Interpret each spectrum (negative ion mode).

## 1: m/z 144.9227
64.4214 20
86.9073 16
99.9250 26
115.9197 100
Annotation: Probably not a sample metabolite as such: iron adduct ion, FeC2HO4-. A better scan would help confirm this. Retention time: 151 s. Energy setting: 57.

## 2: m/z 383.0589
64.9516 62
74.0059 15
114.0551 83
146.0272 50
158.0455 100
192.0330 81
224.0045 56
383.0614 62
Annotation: Tentative formulas, best first: C12H19N2O8S2- (100% of fragment height). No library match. Retention time: 160 s. Energy setting: 57.

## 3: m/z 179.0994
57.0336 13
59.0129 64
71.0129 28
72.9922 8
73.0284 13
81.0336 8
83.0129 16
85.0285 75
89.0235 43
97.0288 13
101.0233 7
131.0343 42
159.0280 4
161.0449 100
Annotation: No confident formula. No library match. The spectrum may be mixed. Retention time: 160 s. Energy setting: 57.

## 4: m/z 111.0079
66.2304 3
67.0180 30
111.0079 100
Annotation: Likely formula C5H4O3 ([M-H]-, ion C5H3O3-). A better scan would help confirm this. Retention time: 155 s. Energy setting: 57.
Peak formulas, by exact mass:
- 111.0079 C5H3O3- (precursor)
- 67.0180 C4H3O- (CO2 lost)
Structure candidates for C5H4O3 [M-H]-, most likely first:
- 0.32 3-Furoic acid, O=C(O)c1ccoc1
- 0.05 5-oxo-2H-furan-3-carbaldehyde, O=CC1=CC(=O)OC1
- 0.04 2-Furoic acid, O=C(O)c1ccco1
- 0.59 not listed

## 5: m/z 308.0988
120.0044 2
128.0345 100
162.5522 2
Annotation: Ion formula probably C11H18NO9-. A better scan would help confirm this. Retention time: 153 s. Energy setting: 57.
Peak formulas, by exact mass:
- 128.0345 C5H6NO3-
Structure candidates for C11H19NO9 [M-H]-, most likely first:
- 0.29 NC(CCC(=O)OC1OC(CO)C(O)C(O)C1O)C(=O)O
- 0.71 not listed

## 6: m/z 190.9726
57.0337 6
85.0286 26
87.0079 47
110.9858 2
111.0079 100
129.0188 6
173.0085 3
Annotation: No confident formula. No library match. The spectrum may be mixed. Retention time: 160 s. Energy setting: 57.

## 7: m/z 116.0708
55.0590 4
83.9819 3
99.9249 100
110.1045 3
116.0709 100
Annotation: Ion formula probably C5H10NO2-. Retention time: 151 s. Energy setting: 57.

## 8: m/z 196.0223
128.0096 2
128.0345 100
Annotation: Likely formula C5H7NO3 ([M-H+HCOONa]-, ion C6H7NNaO5-). Another ion of the same compound would help confirm this. Retention time: 152 s. Energy setting: 57.
Peak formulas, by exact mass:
- 128.0345 C5H6NO3- (CHNaO2 lost)

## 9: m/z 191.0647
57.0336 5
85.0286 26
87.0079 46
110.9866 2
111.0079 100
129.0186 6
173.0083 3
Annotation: Ion formula probably C6H11N2O5-. The spectrum may be mixed. Retention time: 156 s. Energy setting: 57.
Peak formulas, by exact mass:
- 129.0186 C5H5O4- (CH6N2O lost)
- 111.0079 C5H3O3- (CH8N2O2 lost)
- 87.0079 C3H3O3-
- 85.0286 C4H5O2-
- 57.0336 C3H5O-

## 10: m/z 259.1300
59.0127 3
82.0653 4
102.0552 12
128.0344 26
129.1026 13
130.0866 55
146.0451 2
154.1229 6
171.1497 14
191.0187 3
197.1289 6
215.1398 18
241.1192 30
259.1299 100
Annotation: [M-H]- of C11H20N2O5; a weak lead is Leu-Glu, CC(C)CC(N)C(=O)NC(CCC(=O)O)C(=O)O or something close to it. Class: Carboxylic acids and derivatives. Retention time: 156 s. Energy setting: 57.
Peak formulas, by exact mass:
- 259.1299 C11H19N2O5- (precursor)
- 241.1192 C11H17N2O4- (H2O lost)
- 215.1398 C10H19N2O3- (CO2 lost)
- 197.1289 C10H17N2O2- (CH2O3 lost)
- 171.1497 C9H19N2O- (C2O4 lost)
- 154.1229 C9H16NO-
- 146.0451 C5H8NO4-
- 130.0866 C6H12NO2-
- 129.1026 C6H13N2O-
- 128.0344 C5H6NO3-
- 102.0552 C4H8NO2-
- 82.0653 C5H8N-
- 59.0127 C2H3O2-
Structure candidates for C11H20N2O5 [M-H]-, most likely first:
- 0.10 Leu-Glu, CC(C)CC(N)C(=O)NC(CCC(=O)O)C(=O)O
- 0.07 Isoleucylglutamate, CCC(C)C(N)C(=O)NC(CCC(=O)O)C(=O)O
- 0.83 not listed

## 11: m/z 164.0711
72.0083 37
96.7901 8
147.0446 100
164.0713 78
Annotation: [M-H]- of C9H11NO2: Phenylalanine, NC(Cc1ccccc1)C(=O)O. Retention time: 158 s. Energy setting: 57.
Peak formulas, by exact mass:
- 164.0713 C9H10NO2- (precursor)
- 147.0446 C9H7O2- (NH3 lost)
- 72.0083 C2H2NO2- (C7H8 lost)
Structure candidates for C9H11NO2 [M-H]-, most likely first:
- 0.97 Phenylalanine, NC(Cc1ccccc1)C(=O)O
- 0.03 not listed

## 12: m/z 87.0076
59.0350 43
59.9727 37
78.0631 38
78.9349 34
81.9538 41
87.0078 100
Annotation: Ion formula probably C3H3O3-. Another ion of the same compound would help confirm this. Much of the strong signal is not assigned to this ion. Retention time: 156 s. Energy setting: 57.

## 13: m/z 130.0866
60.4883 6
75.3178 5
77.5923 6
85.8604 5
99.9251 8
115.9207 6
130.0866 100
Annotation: Ion formula probably C6H12NO2-. A better scan would help confirm this. Retention time: 157 s. Energy setting: 57.

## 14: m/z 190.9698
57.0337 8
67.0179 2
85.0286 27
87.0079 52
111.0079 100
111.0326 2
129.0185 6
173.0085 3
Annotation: No confident formula. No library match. The spectrum may be mixed. Retention time: 156 s. Energy setting: 57.

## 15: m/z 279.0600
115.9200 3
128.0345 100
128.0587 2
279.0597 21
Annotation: [M+Na-2H]- of C10H14N2O6; a weak lead is PyroGlu-Glu, O=C(O)CCC(NC(=O)C1CCC(=O)N1)C(=O)O or something close to it. Another ion of the same compound would help confirm this. Retention time: 154 s. Energy setting: 57.
Peak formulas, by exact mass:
- 279.0597 C10H12N2NaO6- (precursor)
- 128.0345 C5H6NO3-

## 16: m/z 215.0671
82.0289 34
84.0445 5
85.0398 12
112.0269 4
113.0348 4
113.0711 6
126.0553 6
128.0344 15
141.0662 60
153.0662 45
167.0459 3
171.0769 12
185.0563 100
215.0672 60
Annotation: Likely O=C1CCC(C(=O)NC(CO)C(=O)O)N1 or a close isomer (C8H12N2O5, [M-H]-). Retention time: 157 s. Energy setting: 57.
Peak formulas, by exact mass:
- 215.0672 C8H11N2O5- (precursor)
- 185.0563 C7H9N2O4- (CH2O lost)
- 171.0769 C7H11N2O3- (CO2 lost)
- 153.0662 C7H9N2O2- (CH2O3 lost)
- 141.0662 C6H9N2O2- (C2H2O3 lost)
- 128.0344 C5H6NO3- (C3H5NO2 lost)
- 126.0553 C6H8NO2- (C2H3NO3 lost)
- 113.0711 C5H9N2O-
- 85.0398 C3H5N2O-
- 84.0445 C4H6NO-
- 82.0289 C4H4NO-
Structure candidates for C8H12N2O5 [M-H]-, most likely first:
- 0.72 O=C1CCC(C(=O)NC(CO)C(=O)O)N1
- 0.28 not listed

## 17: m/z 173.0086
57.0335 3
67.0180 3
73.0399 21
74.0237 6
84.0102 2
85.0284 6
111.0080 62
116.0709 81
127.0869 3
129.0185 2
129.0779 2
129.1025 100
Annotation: Likely formula C6H6O6 ([M-H]-, ion C6H5O6-). Much of the strong signal is not assigned to this ion. The spectrum may be mixed. Retention time: 157 s. Energy setting: 57.

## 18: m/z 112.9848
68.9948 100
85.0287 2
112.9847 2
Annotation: [M-H]- of C2HF3O2, probably Trifluoroacetic acid, O=C(O)C(F)(F)F. Retention time: 157 s. Energy setting: 57.
Peak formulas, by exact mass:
- 112.9847 C2F3O2- (precursor)
- 68.9948 CF3- (CO2 lost)
Structure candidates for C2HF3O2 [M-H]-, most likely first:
- 0.82 Trifluoroacetic acid, O=C(O)C(F)(F)F
- 0.18 not listed

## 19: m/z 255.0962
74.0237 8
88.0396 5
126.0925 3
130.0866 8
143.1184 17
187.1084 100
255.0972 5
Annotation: Likely formula C8H16N2O3 ([M-H+HCOONa]-, ion C9H16N2NaO5-). Class: Carboxylic acids and derivatives. Another ion of the same compound would help confirm this. Retention time: 153 s. Energy setting: 57.
Peak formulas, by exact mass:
- 255.0972 C9H16N2NaO5- (precursor)
- 187.1084 C8H15N2O3- (CHNaO2 lost)
- 143.1184 C7H15N2O-
- 130.0866 C6H12NO2-
- 88.0396 C3H6NO2-
- 74.0237 C2H4NO2-

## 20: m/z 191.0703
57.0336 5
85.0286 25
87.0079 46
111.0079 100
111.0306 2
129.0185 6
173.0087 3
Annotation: Tentative formulas, best first: C11H11O3- (79% of fragment height). If right, neutral C11H12O3, [M-H]-. Under C11H11O3-: assigned ions: 111.0079 C5H3O3-, 87.0079 C3H3O3-, 85.0286 C4H5O2-, 57.0336 C3H5O-. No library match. The spectrum may be mixed. Retention time: 156 s. Energy setting: 57.

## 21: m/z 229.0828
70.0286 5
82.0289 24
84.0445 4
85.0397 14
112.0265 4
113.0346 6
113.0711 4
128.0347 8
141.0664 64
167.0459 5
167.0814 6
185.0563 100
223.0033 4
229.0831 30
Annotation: Likely CC(O)C(NC(=O)C1CCC(=O)N1)C(=O)O or a close isomer (C9H14N2O5, [M-H]-). Retention time: 154 s. Energy setting: 57.
Peak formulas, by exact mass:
- 229.0831 C9H13N2O5- (precursor)
- 185.0563 C7H9N2O4- (C2H4O lost)
- 167.0814 C8H11N2O2- (CH2O3 lost)
- 167.0459 C7H7N2O3- (C2H6O2 lost)
- 141.0664 C6H9N2O2- (C3H4O3 lost)
- 128.0347 C5H6NO3-
- 113.0711 C5H9N2O-
- 113.0346 C4H5N2O2-
- 85.0397 C3H5N2O-
- 84.0445 C4H6NO-
- 82.0289 C4H4NO-
- 70.0286 C3H4NO-
Structure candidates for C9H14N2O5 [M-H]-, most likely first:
- 0.73 CC(O)C(NC(=O)C1CCC(=O)N1)C(=O)O
- 0.27 not listed

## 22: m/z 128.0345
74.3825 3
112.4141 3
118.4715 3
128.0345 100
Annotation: Ion formula C5H6NO3-; adduct and structure open. A better scan would help confirm this. Retention time: 160 s. Energy setting: 57.

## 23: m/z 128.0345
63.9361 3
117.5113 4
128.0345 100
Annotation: Ion formula C5H6NO3-; adduct and structure open. A better scan would help confirm this. Retention time: 151 s. Energy setting: 57.

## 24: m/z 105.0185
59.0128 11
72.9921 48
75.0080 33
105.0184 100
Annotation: Ion formula probably C3H5O4-. Retention time: 154 s. Energy setting: 57.
Peak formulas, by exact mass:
- 105.0184 C3H5O4- (precursor)
- 75.0080 C2H3O3- (CH2O lost)
- 72.9921 C2HO3- (CH4O lost)
- 59.0128 C2H3O2- (CH2O2 lost)

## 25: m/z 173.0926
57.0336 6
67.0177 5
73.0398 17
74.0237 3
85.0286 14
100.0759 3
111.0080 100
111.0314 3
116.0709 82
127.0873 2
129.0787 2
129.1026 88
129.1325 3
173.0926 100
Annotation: [M-H]- of C7H14N2O3; a weak lead is Gly-Val, CC(C)C(NC(=O)CN)C(=O)O or something close to it. Class: Carboxylic acids and derivatives. Retention time: 156 s. Energy setting: 57.
Peak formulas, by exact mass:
- 173.0926 C7H13N2O3- (precursor)
- 129.1026 C6H13N2O- (CO2 lost)
- 116.0709 C5H10NO2- (C2H3NO lost)
- 85.0286 C4H5O2- (C3H8N2O lost)
- 73.0398 C2H5N2O-
- 67.0177 C4H3O-
- 57.0336 C3H5O-
Structure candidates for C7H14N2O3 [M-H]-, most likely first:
- 0.69 Gly-Val, CC(C)C(NC(=O)CN)C(=O)O
- 0.04 Glycylnorvaline, CCCC(NC(=O)CN)C(=O)O
- 0.27 not listed

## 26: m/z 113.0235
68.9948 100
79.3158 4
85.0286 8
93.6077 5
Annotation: Ion formula C5H5O3-; adduct and structure open. Possibly formed in the source. Much of the strong signal is not assigned to this ion. The spectrum may be mixed. Retention time: 154 s. Energy setting: 57.

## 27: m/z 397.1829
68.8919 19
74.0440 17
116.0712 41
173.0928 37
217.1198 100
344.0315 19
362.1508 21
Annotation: Losses from the precursor: C6H12O6 to 217.1198. No confident formula. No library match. Retention time: 155 s. Energy setting: 57.

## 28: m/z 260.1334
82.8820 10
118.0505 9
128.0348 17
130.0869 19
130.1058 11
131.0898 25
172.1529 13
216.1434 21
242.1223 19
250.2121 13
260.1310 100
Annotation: Ion formula C11H19N2O5-; adduct and structure open. What was isolated is the M+1 isotope of that ion. Retention time: 159 s. Energy setting: 57.

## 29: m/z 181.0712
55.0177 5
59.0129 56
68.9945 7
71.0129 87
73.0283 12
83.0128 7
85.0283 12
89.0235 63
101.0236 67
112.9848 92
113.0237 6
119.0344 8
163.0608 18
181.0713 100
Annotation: Likely Mannitol, OCC(O)C(O)C(O)C(O)CO or a close isomer (C6H14O6, [M-H]-). The spectrum may be mixed. Retention time: 153 s. Energy setting: 57.
Peak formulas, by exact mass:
- 181.0713 C6H13O6- (precursor)
- 163.0608 C6H11O5- (H2O lost)
- 119.0344 C4H7O4- (C2H6O2 lost)
- 113.0237 C5H5O3- (CH8O3 lost)
- 101.0236 C4H5O3- (C2H8O3 lost)
- 89.0235 C3H5O3- (C3H8O3 lost)
- 85.0283 C4H5O2- (C2H8O4 lost)
- 83.0128 C4H3O2- (C2H10O4 lost)
- 73.0283 C3H5O2-
- 71.0129 C3H3O2-
- 59.0129 C2H3O2-
- 55.0177 C3H3O-
Structure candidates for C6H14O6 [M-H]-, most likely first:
- 0.89 Mannitol, OCC(O)C(O)C(O)C(O)CO
- 0.11 not listed

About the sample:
Acquired on: Thermo Q Exactive HF hybrid Orbitrap
Preparation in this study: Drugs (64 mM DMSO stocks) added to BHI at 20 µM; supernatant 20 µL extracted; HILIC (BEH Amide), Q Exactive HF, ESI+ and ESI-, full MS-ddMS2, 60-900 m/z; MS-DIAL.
Sample metadata: run type: medium control; medium: Brain Heart Infusion; treatment: Flecainidehydrochloride; material: bacterial growth medium; dose: 20 µM
Title: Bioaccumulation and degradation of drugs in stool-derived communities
